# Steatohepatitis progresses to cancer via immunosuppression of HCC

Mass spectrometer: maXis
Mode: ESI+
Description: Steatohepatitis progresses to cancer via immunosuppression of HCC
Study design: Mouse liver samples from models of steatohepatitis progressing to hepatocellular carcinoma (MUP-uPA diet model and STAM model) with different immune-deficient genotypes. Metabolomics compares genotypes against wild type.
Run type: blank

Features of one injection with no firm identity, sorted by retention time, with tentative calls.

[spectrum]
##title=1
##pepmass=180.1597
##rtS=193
82.9563 : 99 / 89.0587 : 250 [C4H9O2+] / 90.0591 : 112 / 98.9782 : 258 / 101.0926 : 108 / 107.0701 : 293 [C4H11O3+] / 134.9303 : 125 / 135.9436 : 103 /
148.9862 : 116 / 156.9285 : 112 / 163.1333 : 999 [C8H19O3+] / 168.0024 : 121 / 168.9484 : 103 / 175.9906 : 103
Assignment: Ion formula probably C8H22NO3+.

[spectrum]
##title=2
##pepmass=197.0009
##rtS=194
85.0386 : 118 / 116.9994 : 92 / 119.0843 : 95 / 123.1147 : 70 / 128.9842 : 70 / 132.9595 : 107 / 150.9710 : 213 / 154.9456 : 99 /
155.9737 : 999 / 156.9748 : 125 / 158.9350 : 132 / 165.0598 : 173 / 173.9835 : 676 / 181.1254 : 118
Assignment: Likely inorganic or metal-containing ion.

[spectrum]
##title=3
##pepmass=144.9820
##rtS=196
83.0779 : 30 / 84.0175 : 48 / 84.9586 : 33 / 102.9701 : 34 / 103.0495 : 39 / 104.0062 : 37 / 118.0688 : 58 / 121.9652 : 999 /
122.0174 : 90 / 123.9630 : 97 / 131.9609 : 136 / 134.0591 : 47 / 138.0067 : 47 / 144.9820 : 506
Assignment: Likely inorganic or metal-containing ion. A better scan would help confirm this.

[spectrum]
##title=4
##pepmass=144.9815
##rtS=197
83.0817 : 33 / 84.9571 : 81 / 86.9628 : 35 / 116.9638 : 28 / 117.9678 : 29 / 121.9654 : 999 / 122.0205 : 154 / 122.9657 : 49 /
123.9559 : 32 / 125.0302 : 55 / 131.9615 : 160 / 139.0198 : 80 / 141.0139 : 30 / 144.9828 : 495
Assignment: Likely inorganic or metal-containing ion.

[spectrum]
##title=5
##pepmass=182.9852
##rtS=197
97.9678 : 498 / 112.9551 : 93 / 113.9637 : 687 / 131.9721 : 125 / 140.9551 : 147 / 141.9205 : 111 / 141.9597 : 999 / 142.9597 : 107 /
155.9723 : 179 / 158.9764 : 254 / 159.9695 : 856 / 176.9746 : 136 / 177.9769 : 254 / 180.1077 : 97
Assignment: Likely inorganic or metal-containing ion.

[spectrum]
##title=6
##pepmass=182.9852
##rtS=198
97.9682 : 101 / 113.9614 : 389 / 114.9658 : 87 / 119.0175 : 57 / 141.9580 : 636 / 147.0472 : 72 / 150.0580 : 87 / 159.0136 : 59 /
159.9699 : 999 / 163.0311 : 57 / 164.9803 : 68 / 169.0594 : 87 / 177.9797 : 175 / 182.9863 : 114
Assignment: Likely inorganic or metal-containing ion.

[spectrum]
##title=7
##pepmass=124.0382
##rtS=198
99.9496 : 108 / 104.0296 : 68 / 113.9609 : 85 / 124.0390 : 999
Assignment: Ion formula probably C6H6NO2+. A better scan would help confirm this.

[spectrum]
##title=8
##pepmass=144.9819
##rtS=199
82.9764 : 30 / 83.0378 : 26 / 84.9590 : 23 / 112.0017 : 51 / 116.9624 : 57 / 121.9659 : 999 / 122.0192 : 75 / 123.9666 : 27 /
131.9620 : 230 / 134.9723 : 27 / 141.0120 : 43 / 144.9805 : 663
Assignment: Likely inorganic or metal-containing ion.

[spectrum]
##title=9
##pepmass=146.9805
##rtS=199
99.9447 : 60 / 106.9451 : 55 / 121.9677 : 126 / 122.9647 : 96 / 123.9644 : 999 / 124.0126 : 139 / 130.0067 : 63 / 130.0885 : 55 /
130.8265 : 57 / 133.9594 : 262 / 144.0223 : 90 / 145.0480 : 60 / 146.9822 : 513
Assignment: Likely inorganic or metal-containing ion.

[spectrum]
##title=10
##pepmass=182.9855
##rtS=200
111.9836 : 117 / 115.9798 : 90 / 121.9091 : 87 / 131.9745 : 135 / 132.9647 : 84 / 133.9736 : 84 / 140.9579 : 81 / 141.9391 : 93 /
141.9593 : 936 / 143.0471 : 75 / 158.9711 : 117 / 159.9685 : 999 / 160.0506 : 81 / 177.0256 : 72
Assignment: Likely inorganic or metal-containing ion.

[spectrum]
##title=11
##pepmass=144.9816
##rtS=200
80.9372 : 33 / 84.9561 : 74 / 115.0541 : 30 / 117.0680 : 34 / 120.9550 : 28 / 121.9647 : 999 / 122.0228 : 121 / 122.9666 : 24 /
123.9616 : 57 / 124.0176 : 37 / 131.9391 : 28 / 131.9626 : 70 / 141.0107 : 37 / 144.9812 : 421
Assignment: Likely inorganic or metal-containing ion.

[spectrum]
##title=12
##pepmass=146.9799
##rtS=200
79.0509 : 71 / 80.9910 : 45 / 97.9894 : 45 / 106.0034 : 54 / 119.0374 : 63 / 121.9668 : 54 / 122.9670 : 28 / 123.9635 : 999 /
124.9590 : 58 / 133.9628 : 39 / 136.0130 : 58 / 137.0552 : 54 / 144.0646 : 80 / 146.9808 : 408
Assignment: Likely inorganic or metal-containing ion.

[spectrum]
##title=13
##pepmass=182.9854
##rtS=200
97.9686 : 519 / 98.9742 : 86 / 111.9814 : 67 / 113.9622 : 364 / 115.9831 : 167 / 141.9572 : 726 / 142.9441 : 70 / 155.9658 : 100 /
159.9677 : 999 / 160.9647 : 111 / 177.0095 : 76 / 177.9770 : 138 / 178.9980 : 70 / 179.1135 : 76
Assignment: Likely inorganic or metal-containing ion.

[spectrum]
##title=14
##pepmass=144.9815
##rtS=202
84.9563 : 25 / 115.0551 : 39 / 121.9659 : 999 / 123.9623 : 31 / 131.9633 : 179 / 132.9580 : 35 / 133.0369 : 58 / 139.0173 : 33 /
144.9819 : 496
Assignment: Likely inorganic or metal-containing ion.

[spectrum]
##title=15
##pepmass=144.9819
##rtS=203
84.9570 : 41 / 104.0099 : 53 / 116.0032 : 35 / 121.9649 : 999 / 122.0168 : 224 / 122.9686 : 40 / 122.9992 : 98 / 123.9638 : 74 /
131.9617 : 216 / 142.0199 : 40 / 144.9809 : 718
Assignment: Likely inorganic or metal-containing ion. A better scan would help confirm this.

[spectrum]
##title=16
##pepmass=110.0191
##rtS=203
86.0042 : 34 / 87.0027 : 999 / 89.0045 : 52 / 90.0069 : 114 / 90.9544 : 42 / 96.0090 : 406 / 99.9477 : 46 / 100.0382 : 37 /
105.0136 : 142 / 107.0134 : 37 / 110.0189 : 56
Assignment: Likely magnesium adduct ion: MgC2H7O2Na+. A better scan would help confirm this.

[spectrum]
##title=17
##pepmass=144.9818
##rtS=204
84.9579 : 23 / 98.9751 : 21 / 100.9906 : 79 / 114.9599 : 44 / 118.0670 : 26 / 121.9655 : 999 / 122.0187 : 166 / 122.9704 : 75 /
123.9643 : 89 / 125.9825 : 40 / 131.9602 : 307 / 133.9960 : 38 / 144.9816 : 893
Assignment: Likely inorganic or metal-containing ion.

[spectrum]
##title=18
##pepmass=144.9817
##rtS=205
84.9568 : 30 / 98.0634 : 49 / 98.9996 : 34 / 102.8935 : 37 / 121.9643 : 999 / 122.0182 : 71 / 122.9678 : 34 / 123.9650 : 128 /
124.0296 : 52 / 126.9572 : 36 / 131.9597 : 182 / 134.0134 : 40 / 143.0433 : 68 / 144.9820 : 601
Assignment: Likely inorganic or metal-containing ion.

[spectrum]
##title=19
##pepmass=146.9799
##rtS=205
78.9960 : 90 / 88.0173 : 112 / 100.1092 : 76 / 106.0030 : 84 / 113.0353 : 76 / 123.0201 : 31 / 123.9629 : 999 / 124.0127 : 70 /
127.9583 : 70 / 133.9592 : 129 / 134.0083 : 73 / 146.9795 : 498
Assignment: Likely inorganic or metal-containing ion. A better scan would help confirm this.

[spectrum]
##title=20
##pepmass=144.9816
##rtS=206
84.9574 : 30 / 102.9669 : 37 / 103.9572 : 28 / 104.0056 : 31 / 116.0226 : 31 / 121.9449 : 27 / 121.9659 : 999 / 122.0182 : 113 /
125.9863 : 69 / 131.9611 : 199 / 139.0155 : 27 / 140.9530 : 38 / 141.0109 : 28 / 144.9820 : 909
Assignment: Likely inorganic or metal-containing ion. A better scan would help confirm this.

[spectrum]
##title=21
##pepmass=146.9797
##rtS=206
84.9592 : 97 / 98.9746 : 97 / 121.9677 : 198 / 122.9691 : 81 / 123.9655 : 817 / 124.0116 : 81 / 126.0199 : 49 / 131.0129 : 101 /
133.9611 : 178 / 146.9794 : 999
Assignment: Likely inorganic or metal-containing ion.

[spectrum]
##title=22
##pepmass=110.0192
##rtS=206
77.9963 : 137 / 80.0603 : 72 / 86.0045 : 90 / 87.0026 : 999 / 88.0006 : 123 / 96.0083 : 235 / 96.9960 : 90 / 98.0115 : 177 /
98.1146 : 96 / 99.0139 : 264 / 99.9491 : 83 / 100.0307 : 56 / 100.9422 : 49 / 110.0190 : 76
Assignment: Likely magnesium adduct ion: MgC2H7O2Na+.

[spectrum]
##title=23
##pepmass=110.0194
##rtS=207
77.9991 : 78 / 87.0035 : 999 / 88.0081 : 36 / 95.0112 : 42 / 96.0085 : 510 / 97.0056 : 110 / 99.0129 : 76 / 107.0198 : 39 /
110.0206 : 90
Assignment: Likely magnesium adduct ion: MgC2H7O2Na+.

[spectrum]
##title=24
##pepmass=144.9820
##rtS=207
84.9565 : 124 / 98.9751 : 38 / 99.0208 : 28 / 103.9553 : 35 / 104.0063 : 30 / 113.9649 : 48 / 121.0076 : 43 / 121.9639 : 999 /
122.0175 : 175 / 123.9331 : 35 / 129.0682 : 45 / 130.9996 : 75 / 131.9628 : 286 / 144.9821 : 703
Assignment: Likely inorganic or metal-containing ion. A better scan would help confirm this.

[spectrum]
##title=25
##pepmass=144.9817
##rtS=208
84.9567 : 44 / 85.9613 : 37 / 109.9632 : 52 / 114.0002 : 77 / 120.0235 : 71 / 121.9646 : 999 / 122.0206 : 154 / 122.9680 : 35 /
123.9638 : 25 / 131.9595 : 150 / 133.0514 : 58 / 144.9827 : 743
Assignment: Likely inorganic or metal-containing ion.

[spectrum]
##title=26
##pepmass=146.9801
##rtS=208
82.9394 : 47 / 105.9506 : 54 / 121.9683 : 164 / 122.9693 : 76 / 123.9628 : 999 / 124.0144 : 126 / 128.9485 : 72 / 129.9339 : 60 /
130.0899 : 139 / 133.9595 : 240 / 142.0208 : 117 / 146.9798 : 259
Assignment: Likely inorganic or metal-containing ion.

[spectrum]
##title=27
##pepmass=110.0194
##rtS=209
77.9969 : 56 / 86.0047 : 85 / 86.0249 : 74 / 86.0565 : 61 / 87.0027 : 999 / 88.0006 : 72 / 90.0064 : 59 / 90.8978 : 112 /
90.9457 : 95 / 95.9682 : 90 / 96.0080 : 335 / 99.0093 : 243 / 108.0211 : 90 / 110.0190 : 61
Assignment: Likely magnesium adduct ion: MgC2H7O2Na+.

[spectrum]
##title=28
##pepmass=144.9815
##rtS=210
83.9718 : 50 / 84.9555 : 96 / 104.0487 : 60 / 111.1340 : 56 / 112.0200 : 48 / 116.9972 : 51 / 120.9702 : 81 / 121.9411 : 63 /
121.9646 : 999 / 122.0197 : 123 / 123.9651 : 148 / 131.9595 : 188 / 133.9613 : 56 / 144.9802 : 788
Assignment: Likely inorganic or metal-containing ion.

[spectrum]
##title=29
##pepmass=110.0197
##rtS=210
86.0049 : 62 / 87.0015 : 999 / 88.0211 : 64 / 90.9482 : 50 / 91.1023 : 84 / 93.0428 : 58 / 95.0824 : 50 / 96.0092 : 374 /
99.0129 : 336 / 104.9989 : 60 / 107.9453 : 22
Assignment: Likely magnesium adduct ion: MgC2H7O2Na+.
